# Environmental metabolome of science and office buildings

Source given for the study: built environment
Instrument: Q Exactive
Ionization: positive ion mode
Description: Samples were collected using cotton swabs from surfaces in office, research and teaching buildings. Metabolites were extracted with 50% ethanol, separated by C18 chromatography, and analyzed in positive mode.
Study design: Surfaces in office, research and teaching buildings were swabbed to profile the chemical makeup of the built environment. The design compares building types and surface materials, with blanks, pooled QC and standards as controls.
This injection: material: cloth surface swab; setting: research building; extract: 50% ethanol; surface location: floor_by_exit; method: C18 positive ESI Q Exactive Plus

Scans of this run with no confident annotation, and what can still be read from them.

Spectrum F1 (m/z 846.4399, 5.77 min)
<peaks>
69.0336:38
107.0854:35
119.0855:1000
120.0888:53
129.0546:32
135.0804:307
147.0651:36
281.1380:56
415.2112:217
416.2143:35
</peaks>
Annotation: Low-mass fragments fit 135.0804 C9H11O+, 119.0855 C9H11+.

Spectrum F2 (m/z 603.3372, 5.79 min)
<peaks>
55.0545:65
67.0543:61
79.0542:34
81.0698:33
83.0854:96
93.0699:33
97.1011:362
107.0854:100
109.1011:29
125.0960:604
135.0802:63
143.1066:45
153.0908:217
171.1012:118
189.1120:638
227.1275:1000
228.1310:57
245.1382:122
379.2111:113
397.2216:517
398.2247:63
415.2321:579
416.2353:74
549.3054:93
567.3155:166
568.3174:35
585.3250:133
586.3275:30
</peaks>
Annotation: Tentative composition C30H51O12+.
Assigned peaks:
- 55.0545 C4H7+
- 67.0543 C5H7+
- 83.0854 C6H11+
- 97.1011 C7H13+
- 107.0854 C8H11+
- 125.0960 C8H13O+
- 135.0802 C9H11O+
- 143.1066 C8H15O2+
- 153.0908 C9H13O2+
- 171.1012 C9H15O3+
- 189.1120 C9H17O4+
- 227.1275 C12H19O4+
- 245.1382 C12H21O5+
- 379.2111 C21H31O6+
- 397.2216 C21H33O7+
- 415.2321 C21H35O8+ loss of C9H16O4
- 549.3054 C30H45O9+ loss of 3 H2O
- 567.3155 C30H47O10+ loss of 2 H2O
- 585.3250 C30H49O11+ loss of H2O

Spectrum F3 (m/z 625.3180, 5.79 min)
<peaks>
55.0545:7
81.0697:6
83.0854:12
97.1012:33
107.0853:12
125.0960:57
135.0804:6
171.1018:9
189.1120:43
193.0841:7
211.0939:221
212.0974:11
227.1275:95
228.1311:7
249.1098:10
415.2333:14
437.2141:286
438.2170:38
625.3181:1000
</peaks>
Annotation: Tentative composition C30H50NaO12+.
Assigned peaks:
- 83.0854 C6H11+
- 97.1012 C7H13+
- 107.0853 C8H11+
- 125.0960 C8H13O+
- 189.1120 C9H17O4+
- 211.0939 C9H16NaO4+
- 227.1275 C12H19O4+
- 415.2333 C21H35O8+
- 437.2141 C21H34NaO8+ loss of C9H16O4
- 625.3181 C30H50NaO12+ (precursor)

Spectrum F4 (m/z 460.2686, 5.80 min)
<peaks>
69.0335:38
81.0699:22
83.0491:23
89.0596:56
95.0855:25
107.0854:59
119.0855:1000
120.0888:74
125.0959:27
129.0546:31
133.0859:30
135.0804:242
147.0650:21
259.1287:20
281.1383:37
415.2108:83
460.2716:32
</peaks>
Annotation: Tentative composition C25H35N5NaO2+. A better scan would help confirm this. Confidence 0.81.
Assigned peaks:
- 107.0854 C8H11+
- 119.0855 C9H11+
- 135.0804 C9H11O+
- 415.2108 C23H28N4NaO2+ loss of C2H7N
- 460.2716 C25H35N5NaO2+ (precursor)

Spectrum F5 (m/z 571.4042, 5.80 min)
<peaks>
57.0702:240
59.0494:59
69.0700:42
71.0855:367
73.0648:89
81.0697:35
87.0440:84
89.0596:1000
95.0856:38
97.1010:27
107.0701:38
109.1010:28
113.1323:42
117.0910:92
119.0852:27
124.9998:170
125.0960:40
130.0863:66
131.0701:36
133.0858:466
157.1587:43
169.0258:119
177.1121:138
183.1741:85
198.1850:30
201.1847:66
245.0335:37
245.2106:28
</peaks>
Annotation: Tentative composition C28H59O11+. Confidence 0.77.
Assigned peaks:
- 57.0702 C4H9+
- 59.0494 C3H7O+
- 69.0700 C5H9+
- 71.0855 C5H11+
- 73.0648 C4H9O+
- 87.0440 C4H7O2+
- 89.0596 C4H9O2+
- 113.1323 C8H17+
- 117.0910 C6H13O2+
- 133.0858 C6H13O3+
- 157.1587 C10H21O+
- 177.1121 C8H17O4+
- 183.1741 C12H23O+
- 201.1847 C12H25O2+

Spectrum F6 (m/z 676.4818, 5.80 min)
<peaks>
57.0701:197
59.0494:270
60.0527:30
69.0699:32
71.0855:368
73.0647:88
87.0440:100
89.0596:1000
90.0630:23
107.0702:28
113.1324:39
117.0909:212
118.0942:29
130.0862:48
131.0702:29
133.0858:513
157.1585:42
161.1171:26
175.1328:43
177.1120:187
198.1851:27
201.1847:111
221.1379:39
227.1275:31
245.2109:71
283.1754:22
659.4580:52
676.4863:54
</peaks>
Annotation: Tentative composition C32H70NO13+. Confidence 0.75.
Assigned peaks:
- 57.0701 C4H9+
- 59.0494 C3H7O+
- 71.0855 C5H11+
- 73.0647 C4H9O+
- 87.0440 C4H7O2+
- 89.0596 C4H9O2+
- 117.0909 C6H13O2+
- 133.0858 C6H13O3+
- 157.1585 C10H21O+
- 175.1328 C9H19O3+
- 177.1120 C8H17O4+
- 201.1847 C12H25O2+
- 245.2109 C14H29O3+
- 659.4580 C32H67O13+ loss of NH3
- 676.4863 C32H70NO13+ (precursor)

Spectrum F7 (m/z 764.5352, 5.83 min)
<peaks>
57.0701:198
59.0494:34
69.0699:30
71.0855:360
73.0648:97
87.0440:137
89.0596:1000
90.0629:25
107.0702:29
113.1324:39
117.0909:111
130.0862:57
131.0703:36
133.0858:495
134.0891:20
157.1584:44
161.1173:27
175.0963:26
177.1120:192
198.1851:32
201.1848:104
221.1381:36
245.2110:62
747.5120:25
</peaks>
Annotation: Tentatively CCCCCCCCOCCOCCOCCOCCOCCOCCOCCOCCOCCOCCOCCOCCOCCOCCO or a related isomer (C36H74O15, [M+NH4]+). Confidence 0.51.
Structure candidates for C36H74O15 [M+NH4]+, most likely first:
- CCCCCCCCOCCOCCOCCOCCOCCOCCOCCOCCOCCOCCOCCOCCOCCOCCO (29%)
- not listed (71%)
Assigned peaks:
- 57.0701 C4H9+
- 71.0855 C5H11+
- 73.0648 C4H9O+
- 87.0440 C4H7O2+
- 89.0596 C4H9O2+
- 117.0909 C6H13O2+
- 133.0858 C6H13O3+
- 157.1584 C10H21O+
- 177.1120 C8H17O4+
- 201.1848 C12H25O2+
- 245.2110 C14H29O3+

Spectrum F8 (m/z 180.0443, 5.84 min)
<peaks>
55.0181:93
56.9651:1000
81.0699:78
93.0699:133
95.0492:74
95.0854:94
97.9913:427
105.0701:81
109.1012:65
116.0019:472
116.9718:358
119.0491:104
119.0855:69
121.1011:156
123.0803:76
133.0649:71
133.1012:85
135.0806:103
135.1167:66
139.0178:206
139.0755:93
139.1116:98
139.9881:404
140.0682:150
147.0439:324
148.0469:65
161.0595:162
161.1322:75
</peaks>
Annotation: Low-mass fragments fit 105.0701 C8H9+, 55.0181 C3H3O+.

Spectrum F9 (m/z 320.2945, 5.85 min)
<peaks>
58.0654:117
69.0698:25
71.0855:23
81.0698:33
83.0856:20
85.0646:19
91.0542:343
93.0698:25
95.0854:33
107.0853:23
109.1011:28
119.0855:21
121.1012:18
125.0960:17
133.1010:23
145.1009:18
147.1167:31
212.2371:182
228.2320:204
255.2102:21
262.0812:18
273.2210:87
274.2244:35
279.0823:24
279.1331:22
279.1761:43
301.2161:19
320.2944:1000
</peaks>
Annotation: C21H38NO+; most likely C21H38NO as [M]+. No structure assigned. Class: Benzene and substituted derivatives. Confidence 0.82.
Structure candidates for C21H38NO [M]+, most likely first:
- benzyl-(2-hydroxydodecyl)-dimethylazanium, CCCCCCCCCCC(O)C[N+](C)(C)Cc1ccccc1 (18%)
- not listed (82%)
Assigned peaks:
- 58.0654 C3H8N+
- 69.0698 C5H9+
- 71.0855 C5H11+
- 81.0698 C6H9+
- 83.0856 C6H11+
- 85.0646 C5H9O+
- 91.0542 C7H7+
- 93.0698 C7H9+
- 95.0854 C7H11+
- 107.0853 C8H11+
- 109.1011 C8H13+
- 119.0855 C9H11+
- 121.1012 C9H13+ loss of C12H25NO
- 125.0960 C8H13O+ loss of C13H25N
- 133.1010 C10H13+ loss of C11H25NO
- 145.1009 C11H13+ loss of C10H25NO
- 147.1167 C11H15+ loss of C10H23NO
- 212.2371 C14H30N+ loss of C7H8O
- 228.2320 C14H30NO+ loss of C7H8
- 320.2944 C21H38NO+ (precursor)

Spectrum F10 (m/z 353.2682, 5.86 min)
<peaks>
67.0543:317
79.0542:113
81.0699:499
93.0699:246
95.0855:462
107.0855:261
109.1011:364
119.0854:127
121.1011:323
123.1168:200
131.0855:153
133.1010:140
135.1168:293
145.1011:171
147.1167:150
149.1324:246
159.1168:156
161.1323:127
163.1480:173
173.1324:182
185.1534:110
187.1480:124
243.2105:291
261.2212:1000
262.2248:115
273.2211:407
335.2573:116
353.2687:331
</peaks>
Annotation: A weak lead: MG 18:3, C21H36O4, [M+H]+. Confidence 0.50.
Assigned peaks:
- 67.0543 C5H7+
- 79.0542 C6H7+
- 81.0699 C6H9+
- 93.0699 C7H9+
- 95.0855 C7H11+
- 107.0855 C8H11+
- 109.1011 C8H13+
- 119.0854 C9H11+
- 121.1011 C9H13+
- 123.1168 C9H15+
- 131.0855 C10H11+
- 133.1010 C10H13+
- 135.1168 C10H15+
- 145.1011 C11H13+
- 147.1167 C11H15+
- 149.1324 C11H17+
- 159.1168 C12H15+ loss of C9H22O4
- 161.1323 C12H17+ loss of C9H20O4
- 163.1480 C12H19+ loss of C9H18O4
- 173.1324 C13H17+ loss of C8H20O4
- 185.1534 C11H21O2+ loss of C10H16O2
- 187.1480 C14H19+ loss of C7H18O4
- 243.2105 C18H27+ loss of C3H10O4
- 261.2212 C18H29O+ loss of C3H8O3
- 273.2211 C19H29O+ loss of C2H8O3
- 335.2573 C21H35O3+ loss of H2O
- 353.2687 C21H37O4+ (precursor)

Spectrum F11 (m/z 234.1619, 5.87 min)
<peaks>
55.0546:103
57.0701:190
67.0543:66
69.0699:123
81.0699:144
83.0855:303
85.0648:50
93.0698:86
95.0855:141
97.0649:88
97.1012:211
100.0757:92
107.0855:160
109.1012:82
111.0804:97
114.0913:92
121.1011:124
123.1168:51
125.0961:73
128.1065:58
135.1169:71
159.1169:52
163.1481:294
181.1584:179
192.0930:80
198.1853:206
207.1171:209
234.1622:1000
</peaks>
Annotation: Tentatively 12-chlorododecanamide, NC(=O)CCCCCCCCCCCCl or a related isomer (C12H24ClNO, [M+H]+). A better scan would help confirm this. Confidence 0.62.
Structure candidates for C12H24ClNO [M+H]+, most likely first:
- 12-chlorododecanamide, NC(=O)CCCCCCCCCCCCl (62%)
- not listed (38%)
Assigned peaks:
- 55.0546 C4H7+ loss of C8H18ClNO
- 57.0701 C4H9+ loss of C8H16ClNO
- 67.0543 C5H7+ loss of C7H18ClNO
- 69.0699 C5H9+ loss of C7H16ClNO
- 81.0699 C6H9+ loss of C6H16ClNO
- 83.0855 C6H11+ loss of C6H14ClNO
- 85.0648 C5H9O+ loss of C7H16ClN
- 93.0698 C7H9+ loss of C5H16ClNO
- 95.0855 C7H11+ loss of C5H14ClNO
- 97.0649 C6H9O+ loss of C6H16ClN
- 97.1012 C7H13+ loss of C5H12ClNO
- 100.0757 C5H10NO+ loss of C7H15Cl
- 107.0855 C8H11+ loss of C4H14ClNO
- 109.1012 C8H13+ loss of C4H12ClNO
- 111.0804 C7H11O+ loss of C5H14ClN
- 114.0913 C6H12NO+ loss of C6H13Cl
- 121.1011 C9H13+ loss of C3H12ClNO
- 123.1168 C9H15+ loss of C3H10ClNO
- 125.0961 C8H13O+ loss of C4H12ClN
- 128.1065 C7H14NO+ loss of C5H11Cl
- 198.1853 C12H24NO+ loss of HCl
- 234.1622 C12H25ClNO+ (precursor)

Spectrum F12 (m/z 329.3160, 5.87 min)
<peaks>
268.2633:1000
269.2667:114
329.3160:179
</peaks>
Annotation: Likely N,N-dimethyl-3-(tetradecanoylamino)propan-1-amine oxide, CCCCCCCCCCCCCC(=O)NCCC[N+](C)(C)[O-] or a close isomer (C19H40N2O2, [M+H]+). Class: Fatty Acyls. Confidence 0.72.
Structure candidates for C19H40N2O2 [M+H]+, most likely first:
- N,N-dimethyl-3-(tetradecanoylamino)propan-1-amine oxide, CCCCCCCCCCCCCC(=O)NCCC[N+](C)(C)[O-] (72%)
- not listed (28%)
Assigned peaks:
- 268.2633 C17H34NO+ loss of C2H7NO
- 329.3160 C19H41N2O2+ (precursor)

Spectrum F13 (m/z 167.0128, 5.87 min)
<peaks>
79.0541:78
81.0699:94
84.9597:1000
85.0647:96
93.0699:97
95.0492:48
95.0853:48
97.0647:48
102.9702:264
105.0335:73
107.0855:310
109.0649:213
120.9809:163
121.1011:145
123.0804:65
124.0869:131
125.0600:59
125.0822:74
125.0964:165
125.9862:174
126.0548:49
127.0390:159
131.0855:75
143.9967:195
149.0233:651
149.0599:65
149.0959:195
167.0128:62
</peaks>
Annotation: Likely calcium adduct ion: CaC5H7N2O2+. A better scan would help confirm this. Confidence 0.87.

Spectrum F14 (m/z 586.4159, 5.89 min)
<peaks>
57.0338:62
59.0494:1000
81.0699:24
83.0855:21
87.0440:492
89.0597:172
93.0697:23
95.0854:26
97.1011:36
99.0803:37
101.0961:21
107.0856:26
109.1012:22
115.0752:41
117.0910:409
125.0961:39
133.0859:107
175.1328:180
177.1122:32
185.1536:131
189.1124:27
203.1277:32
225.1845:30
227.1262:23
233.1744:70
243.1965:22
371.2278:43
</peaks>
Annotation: Tentative composition C28H60NO11+. Confidence 0.63.
Assigned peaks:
- 57.0338 C3H5O+
- 59.0494 C3H7O+
- 87.0440 C4H7O2+
- 89.0597 C4H9O2+
- 115.0752 C6H11O2+
- 117.0910 C6H13O2+
- 133.0859 C6H13O3+
- 175.1328 C9H19O3+
- 185.1536 C11H21O2+
- 233.1744 C12H25O4+
- 371.2278 C16H35O9+

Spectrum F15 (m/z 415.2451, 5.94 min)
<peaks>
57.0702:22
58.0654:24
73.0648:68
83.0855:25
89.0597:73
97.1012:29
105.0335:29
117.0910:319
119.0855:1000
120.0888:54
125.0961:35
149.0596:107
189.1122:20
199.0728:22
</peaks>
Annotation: C18H40O8P+; most likely C18H39O8P as [M+H]+. No structure assigned. A better scan would help confirm this. Confidence 0.80.
Structure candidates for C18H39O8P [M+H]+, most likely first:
- bis(2-butoxyethyl) 2-(4-hydroxybutoxy)ethyl phosphate, CCCCOCCOP(=O)(OCCOCCCC)OCCOCCCCO (19%)
- not listed (81%)
Assigned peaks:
- 73.0648 C4H9O+
- 89.0597 C4H9O2+
- 117.0910 C6H13O2+
- 119.0855 C9H11+
- 149.0596 C9H9O2+

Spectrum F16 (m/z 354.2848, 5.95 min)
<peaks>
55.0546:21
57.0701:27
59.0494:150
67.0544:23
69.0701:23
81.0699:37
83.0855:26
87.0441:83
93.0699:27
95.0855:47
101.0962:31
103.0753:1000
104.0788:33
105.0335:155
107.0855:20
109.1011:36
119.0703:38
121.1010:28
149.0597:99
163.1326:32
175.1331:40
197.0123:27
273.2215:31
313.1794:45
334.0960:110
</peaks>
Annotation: Tentative composition C17H40NO6+. Confidence 0.58.
Assigned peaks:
- 59.0494 C3H7O+
- 87.0441 C4H7O2+
- 95.0855 C7H11+
- 103.0753 C5H11O2+
- 105.0335 C7H5O+

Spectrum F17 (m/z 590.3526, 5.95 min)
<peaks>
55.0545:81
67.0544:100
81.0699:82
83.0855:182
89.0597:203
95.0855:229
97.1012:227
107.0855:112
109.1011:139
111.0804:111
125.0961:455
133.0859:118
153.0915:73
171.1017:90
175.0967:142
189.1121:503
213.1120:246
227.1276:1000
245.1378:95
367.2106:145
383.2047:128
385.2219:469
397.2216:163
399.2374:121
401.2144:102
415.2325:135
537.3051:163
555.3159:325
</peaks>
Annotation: Tentative composition C29H52NO11+.
Assigned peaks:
- 55.0545 C4H7+
- 67.0544 C5H7+
- 81.0699 C6H9+
- 83.0855 C6H11+
- 89.0597 C4H9O2+
- 95.0855 C7H11+
- 97.1012 C7H13+
- 107.0855 C8H11+
- 109.1011 C8H13+
- 111.0804 C7H11O+
- 125.0961 C8H13O+
- 133.0859 C6H13O3+
- 153.0915 C9H13O2+
- 171.1017 C9H15O3+
- 175.0967 C8H15O4+
- 189.1121 C9H17O4+
- 213.1120 C11H17O4+
- 227.1276 C12H19O4+
- 245.1378 C12H21O5+
- 367.2106 C20H31O6+
- 383.2047 C20H31O7+
- 385.2219 C20H33O7+
- 397.2216 C21H33O7+ loss of C8H19NO4
- 399.2374 C21H35O7+ loss of C8H17NO4
- 415.2325 C21H35O8+ loss of C8H17NO3
- 537.3051 C29H45O9+ loss of 2 H2O + NH3
- 555.3159 C29H47O10+ loss of H2O + NH3

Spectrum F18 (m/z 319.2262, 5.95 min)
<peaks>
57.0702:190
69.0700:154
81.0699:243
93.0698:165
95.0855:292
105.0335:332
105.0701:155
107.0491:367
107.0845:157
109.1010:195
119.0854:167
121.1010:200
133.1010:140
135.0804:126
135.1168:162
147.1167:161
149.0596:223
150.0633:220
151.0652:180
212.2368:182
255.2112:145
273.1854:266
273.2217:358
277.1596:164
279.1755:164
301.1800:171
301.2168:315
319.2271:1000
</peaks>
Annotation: C20H31O3+; most likely C20H30O3 as [M+H]+. No structure assigned. Confidence 0.85.
Structure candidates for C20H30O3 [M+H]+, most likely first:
- Steviol, C=C1CC23CCC4C(C)(C(=O)O)CCCC4(C)C2CCC1(O)C3 (16%)
- Pterokaurene L3, C=C1CC23CCC4C(C)(C(=O)O)CCCC4(C)C2(O)CCC1C3 (9%)
- Isosteviol, CC12CCC3C(CCC4C(C)(C(=O)O)CCCC34C)(CC1=O)C2 (7%)
- not listed (68%)
Assigned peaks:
- 57.0702 C4H9+
- 69.0700 C5H9+
- 81.0699 C6H9+
- 93.0698 C7H9+
- 95.0855 C7H11+
- 105.0335 C7H5O+
- 105.0701 C8H9+
- 107.0491 C7H7O+
- 107.0845 C8H11+
- 109.1010 C8H13+
- 119.0854 C9H11+
- 121.1010 C9H13+ loss of C11H18O3
- 133.1010 C10H13+ loss of C10H18O3
- 135.0804 C9H11O+ loss of C11H20O2
- 135.1168 C10H15+ loss of C10H16O3
- 147.1167 C11H15+ loss of C9H16O3
- 149.0596 C9H9O2+ loss of C11H22O
- 255.2112 C19H27+ loss of CH2O2 + H2O
- 273.1854 C18H25O2+ loss of C2H6O
- 273.2217 C19H29O+ loss of CH2O2
- 301.2168 C20H29O2+ loss of H2O
- 319.2271 C20H31O3+ (precursor)

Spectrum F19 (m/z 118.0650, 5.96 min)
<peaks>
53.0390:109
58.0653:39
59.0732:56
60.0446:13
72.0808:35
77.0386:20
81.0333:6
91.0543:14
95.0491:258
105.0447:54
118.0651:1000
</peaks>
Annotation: Tentative composition C8H8N+.
